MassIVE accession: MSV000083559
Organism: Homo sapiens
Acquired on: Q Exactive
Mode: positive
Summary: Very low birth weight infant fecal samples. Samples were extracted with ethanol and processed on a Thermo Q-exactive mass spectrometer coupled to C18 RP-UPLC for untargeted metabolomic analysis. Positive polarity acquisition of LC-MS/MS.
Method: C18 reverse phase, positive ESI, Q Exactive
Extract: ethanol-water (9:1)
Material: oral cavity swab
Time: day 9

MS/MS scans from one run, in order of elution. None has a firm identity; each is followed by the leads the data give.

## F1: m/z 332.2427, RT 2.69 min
intense, >50% | 149.0599 [C9H9O2+]
moderate, 10-50% | 107.0492 [C7H7O+]	107.0855 [C8H11+]	109.0649 [C7H9O+]	111.0806 [C7H11O+]	133.0648 [C9H9O+]	155.1068 [C9H15O2+]	175.1118 [C12H15O+]	193.1587	211.1694 [C13H23O2+]	261.1852 [C17H25O2+ (H9NO3 lost)]	279.1952 [C17H27O3+ (2 H2O + NH3 lost)]	297.2055 [C17H29O4+ (H2O + NH3 lost)]
faint, <10% | 105.0337 [C7H5O+]
ID: Ion C17H34NO5+, likely [M+NH4]+ of C17H30O5; structure open.

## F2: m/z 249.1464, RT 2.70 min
intense, >50% | 249.1461 [C13H22NaO3+ precursor]
moderate, 10-50% | 161.0941 [C9H14NaO+ (C4H8O2 lost)]
faint, <10% | 57.0340 [C3H5O+]	59.0497 [C3H7O+]	81.0700 [C6H9+]	87.0442 [C4H7O2+]	99.0440 [C5H7O2+]	109.0650 [C7H9O+]	111.0418 [C4H8NaO2+]	121.1014 [C9H13+]	165.0552	191.1050 [C10H16NaO2+ (C3H6O lost)]	231.1025	231.1398
ID: Ion C13H22NaO3+, likely [M+Na]+ of C13H22O3; structure open. This scan alone may not settle the call.

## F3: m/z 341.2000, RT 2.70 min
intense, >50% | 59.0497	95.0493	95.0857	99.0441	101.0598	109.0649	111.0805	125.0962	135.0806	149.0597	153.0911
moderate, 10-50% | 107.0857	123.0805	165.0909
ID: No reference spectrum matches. No formula scored well. Fragments with one fitting formula: 135.0806 C9H11O+, 125.0962 C8H13O+, 123.0805 C8H11O+, 109.0649 C7H9O+, 107.0857 C8H11+, 101.0598 C5H9O2+, 99.0441 C5H7O2+, 95.0857 C7H11+, 95.0493 C6H7O+, 59.0497 C3H7O+.

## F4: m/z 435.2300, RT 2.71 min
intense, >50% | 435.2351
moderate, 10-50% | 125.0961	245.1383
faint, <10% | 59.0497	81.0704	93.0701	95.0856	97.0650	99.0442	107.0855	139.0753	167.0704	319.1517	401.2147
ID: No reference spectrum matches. Formula candidates: C24H36O5P+ (89% of fragment height). Fragments with one fitting formula: 107.0855 C8H11+, 99.0442 C5H7O2+, 97.0650 C6H9O+, 95.0856 C7H11+, 93.0701 C7H9+, 81.0704 C6H9+, 59.0497 C3H7O+.

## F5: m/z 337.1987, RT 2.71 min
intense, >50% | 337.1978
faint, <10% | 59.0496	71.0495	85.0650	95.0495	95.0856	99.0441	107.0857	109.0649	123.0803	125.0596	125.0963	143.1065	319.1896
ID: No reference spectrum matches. Formula candidates: C17H30NaO5+ (100% of fragment height); C14H29N2O7+ (91% of fragment height). Fragments with one fitting formula: 125.0963 C8H13O+, 109.0649 C7H9O+, 107.0857 C8H11+, 95.0856 C7H11+, 95.0495 C6H7O+, 85.0650 C5H9O+, 71.0495 C4H7O+, 59.0496 C3H7O+.

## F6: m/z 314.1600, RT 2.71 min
intense, >50% | 107.0492 [C7H7O+]	149.0599 [C9H9O2+]
moderate, 10-50% | 105.0336 [C7H5O+]	133.0649 [C9H9O+]	159.0806 [C11H11O+]	191.1068 [C12H15O2+]	209.1176 [C12H17O3+]
faint, <10% | 95.0855 [C7H11+]	99.0442 [C5H7O2+]	125.0598 [C7H9O2+]	125.0961 [C8H13O+]	153.0913 [C9H13O2+]	279.1589	297.1695
ID: Ion C15H24NO6+, likely [M+NH4]+ of C15H20O6; structure open.

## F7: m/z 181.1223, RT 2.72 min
intense, >50% | 56.9653	105.0336	121.1013 [C9H13+ (C2H4O2 lost)]
moderate, 10-50% | 85.0286 [C4H5O2+ (C7H12 lost)]	95.0856 [C7H11+ (C4H6O2 lost)]	97.9915	116.0021	123.0441 [C7H7O2+ (C4H10 lost)]	123.0805 [C8H11O+ (C3H6O lost)]	135.0806 [C9H11O+ (C2H6O lost)]	135.1168 [C10H15+ (CH2O2 lost)]	163.0755	163.1120 [C11H15O+ (H2O lost)]	181.1222 [C11H17O2+ precursor]
ID: Composition C11H17O2+; not identified further.

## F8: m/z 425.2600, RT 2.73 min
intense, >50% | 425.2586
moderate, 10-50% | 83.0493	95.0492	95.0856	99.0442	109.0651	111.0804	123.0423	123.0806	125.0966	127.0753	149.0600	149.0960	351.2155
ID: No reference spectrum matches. No formula scored well. Fragments with one fitting formula: 125.0966 C8H13O+, 123.0806 C8H11O+, 109.0651 C7H9O+, 99.0442 C5H7O2+, 95.0856 C7H11+, 95.0492 C6H7O+, 83.0493 C5H7O+.
